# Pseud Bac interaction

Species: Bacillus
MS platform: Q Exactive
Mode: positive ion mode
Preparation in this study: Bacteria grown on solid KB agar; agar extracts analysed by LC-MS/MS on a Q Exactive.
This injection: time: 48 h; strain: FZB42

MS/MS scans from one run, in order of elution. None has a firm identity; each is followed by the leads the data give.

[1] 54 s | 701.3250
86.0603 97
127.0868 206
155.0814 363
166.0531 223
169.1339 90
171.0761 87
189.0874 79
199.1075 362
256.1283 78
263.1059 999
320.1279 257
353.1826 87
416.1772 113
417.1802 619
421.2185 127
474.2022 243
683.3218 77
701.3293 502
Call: Small ions: 171.0761 C7H11N2O3+, 169.1339 C9H17N2O+, 86.0603 C4H8NO+. Formula candidates: C38H43F2N6O5+ (97% of fragment height).

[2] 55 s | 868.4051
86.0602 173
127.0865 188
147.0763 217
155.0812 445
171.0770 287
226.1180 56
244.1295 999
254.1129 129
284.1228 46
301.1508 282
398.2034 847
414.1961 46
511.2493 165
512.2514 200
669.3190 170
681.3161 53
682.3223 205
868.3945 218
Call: Small ions: 171.0770 C7H11N2O3+, 147.0763 C5H11N2O3+, 86.0602 C4H8NO+.

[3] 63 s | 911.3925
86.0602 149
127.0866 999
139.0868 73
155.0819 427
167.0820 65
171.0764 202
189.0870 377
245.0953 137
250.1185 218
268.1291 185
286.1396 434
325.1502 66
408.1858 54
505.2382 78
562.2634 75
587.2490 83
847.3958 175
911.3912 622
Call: Small ions: 171.0764 C7H11N2O3+, 167.0820 C8H11N2O2+, 139.0868 C7H11N2O+, 86.0602 C4H8NO+.

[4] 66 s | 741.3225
86.0602 146 C4H8NO+
127.0864 236
143.0815 113 C6H11N2O2+
155.0815 280
171.0767 474 C7H11N2O3+
173.0922 439 C7H13N2O3+
181.0967 216 C9H13N2O2+
183.0767 124
245.0959 178
268.1303 175
270.1441 680 C12H20N3O4+
351.1666 156
408.1873 308
415.1642 154
505.2411 112
571.2535 125
677.3265 320
741.3217 999 precursor
Call: Tentative composition C31H49N8O11S+. Confidence 0.59.

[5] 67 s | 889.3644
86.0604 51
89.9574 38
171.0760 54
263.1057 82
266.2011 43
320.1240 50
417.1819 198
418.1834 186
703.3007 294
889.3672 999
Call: Small ions: 171.0760 C7H11N2O3+, 86.0604 C4H8NO+.

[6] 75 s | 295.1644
84.0445 71 C4H6NO+
86.0965 999 C5H12N+
120.0808 175 C8H10N+
136.0757 37
165.0546 36
166.0863 150 C9H12NO2+
182.0811 88 C9H12NO3+
231.1129 96 C13H15N2O2+ (C2H8O2 lost)
277.1182 73
295.1649 38 precursor
Call: Tentatively H-Leu-Tyr-OH, CC(C)CC(N)C(=O)NC(Cc1ccc(O)cc1)C(=O)O or a related isomer (C15H22N2O4, [M+H]+). Likely class: Carboxylic acids and derivatives. Confidence 0.56.
Structure candidates for C15H22N2O4 [M+H]+, most likely first: 56% H-Leu-Tyr-OH, CC(C)CC(N)C(=O)NC(Cc1ccc(O)cc1)C(=O)O; 11% Ile-Tyr, CCC(C)C(N)C(=O)NC(Cc1ccc(O)cc1)C(=O)O; 33% something else

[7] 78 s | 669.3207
115.0867 124 C5H11N2O+
127.0867 521
141.1022 120 C7H13N2O+
155.0815 433
169.0973 132 C8H13N2O2+
191.0657 198 C6H11N2O5+
213.0868 105 C9H13N2O4+
226.1188 241 C10H16N3O3+
254.1500 111 C12H20N3O3+
270.1086 122 C11H16N3O5+
288.1187 999 C11H18N3O6+
297.1927 96 C14H25N4O3+
325.1870 110
345.1404 438
354.2139 168 C16H28N5O4+
382.2088 248
513.2309 353 C21H33N6O9+
669.3207 747 precursor
Call: Tentative composition C28H45N8O11+. Confidence 0.60.

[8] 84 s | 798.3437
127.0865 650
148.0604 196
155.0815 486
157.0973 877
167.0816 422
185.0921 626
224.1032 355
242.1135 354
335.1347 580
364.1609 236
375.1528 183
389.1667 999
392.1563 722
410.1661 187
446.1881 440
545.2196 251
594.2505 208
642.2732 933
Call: Small ions: 167.0816 C8H11N2O2+, 157.0973 C7H13N2O2+, 148.0604 C5H10NO4+.

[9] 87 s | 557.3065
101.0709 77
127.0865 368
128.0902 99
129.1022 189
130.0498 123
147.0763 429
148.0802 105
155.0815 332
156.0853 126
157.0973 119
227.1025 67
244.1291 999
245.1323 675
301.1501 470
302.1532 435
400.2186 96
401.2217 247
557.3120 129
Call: Small ions: 157.0973 C7H13N2O2+, 147.0763 C5H11N2O3+, 130.0498 C5H8NO3+, 129.1022 C6H13N2O+, 101.0709 C4H9N2O+. Formula candidates: C26H42N6NaO6+ (94% of fragment height).

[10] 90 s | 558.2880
86.0601 296 C4H8NO+
86.0965 246 C5H12N+
101.0710 93 C4H9N2O+
129.0658 186 C5H9N2O2+
155.0815 220
169.1335 347 C9H17N2O+
186.0872 95 C7H12N3O3+
189.0869 999 C7H13N2O4+
197.1284 402 C10H17N2O2+
200.1028 128 C8H14N3O3+
212.1030 95 C9H14N3O3+
229.1296 131 C9H17N4O3+
257.1242 350 C10H17N4O4+
268.1653 287 C13H22N3O3+
299.1708 126
325.1869 206
342.2137 748
370.2086 492
Call: Likely formula C23H39N7O9 ([M+H]+, ion C23H40N7O9+). Confidence 0.74.

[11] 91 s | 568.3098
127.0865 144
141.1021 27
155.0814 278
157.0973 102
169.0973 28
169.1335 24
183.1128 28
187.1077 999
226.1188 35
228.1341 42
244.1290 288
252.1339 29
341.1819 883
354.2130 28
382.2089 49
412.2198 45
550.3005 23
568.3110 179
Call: Small ions: 157.0973 C7H13N2O2+.

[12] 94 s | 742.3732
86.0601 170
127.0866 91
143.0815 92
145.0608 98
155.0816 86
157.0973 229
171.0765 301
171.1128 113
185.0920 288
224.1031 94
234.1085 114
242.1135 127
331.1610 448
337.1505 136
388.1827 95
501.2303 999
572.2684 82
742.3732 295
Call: Small ions: 171.1128 C8H15N2O2+, 171.0765 C7H11N2O3+, 157.0973 C7H13N2O2+, 145.0608 C5H9N2O3+, 143.0815 C6H11N2O2+, 86.0601 C4H8NO+.

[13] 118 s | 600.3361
86.0601 158 C4H8NO+
86.0965 684 C5H12N+
131.1179 232 C6H15N2O+
143.1178 34
171.0766 45 C7H11N2O3+
186.0871 140 C7H12N3O3+
189.0869 445 C7H13N2O4+
208.0969 58 C11H14NO3+
214.1552 31
225.1235 174 C11H17N2O3+
242.1499 596 C11H20N3O3+
281.1603 73
282.1445 132 C13H20N3O4+
299.1709 999
327.1654 51
367.2334 34
384.2606 390
412.2559 307
Call: Likely formula C26H45N7O9 ([M+H]+, ion C26H46N7O9+). This scan alone may not settle the call. Confidence 0.72.

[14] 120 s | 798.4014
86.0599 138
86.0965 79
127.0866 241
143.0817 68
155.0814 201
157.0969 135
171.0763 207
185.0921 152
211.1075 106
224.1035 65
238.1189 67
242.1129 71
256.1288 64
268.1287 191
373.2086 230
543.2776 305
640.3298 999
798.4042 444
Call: Small ions: 171.0763 C7H11N2O3+, 157.0969 C7H13N2O2+, 143.0817 C6H11N2O2+, 86.0965 C5H12N+, 86.0599 C4H8NO+.

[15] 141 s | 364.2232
86.0965 23
91.9134 25
120.0808 112 C8H10N+
166.0862 131 C9H12NO2+
171.1493 999 C9H19N2O+
199.1441 382 C10H19N2O2+
251.1373 61
265.1549 85 C14H21N2O3+ (C5H9NO lost)
364.2218 169 precursor
Call: [M+H]+ of C19H29N3O4; probably Val-Val-Phe, CC(C)C(N)C(=O)NC(C(=O)NC(Cc1ccccc1)C(=O)O)C(C)C or a near isomer. Likely class: Polypeptides. Confidence 0.75.
Structure candidates for C19H29N3O4 [M+H]+, most likely first: 75% Val-Val-Phe, CC(C)C(N)C(=O)NC(C(=O)NC(Cc1ccccc1)C(=O)O)C(C)C; 25% something else

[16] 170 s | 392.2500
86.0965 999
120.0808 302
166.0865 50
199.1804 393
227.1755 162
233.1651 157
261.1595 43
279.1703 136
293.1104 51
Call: Small ions: 120.0808 C8H10N+, 86.0965 C5H12N+. Possible markers: 120.0808 (phenylalanine immonium), 86.0965 (leucine or isoleucine immonium).

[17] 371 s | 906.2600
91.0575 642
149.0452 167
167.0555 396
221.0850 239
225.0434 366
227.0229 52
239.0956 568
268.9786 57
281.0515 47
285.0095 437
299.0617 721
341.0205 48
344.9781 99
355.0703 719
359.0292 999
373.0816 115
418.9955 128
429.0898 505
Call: Reads as siloxane background ion. Confidence 0.95.
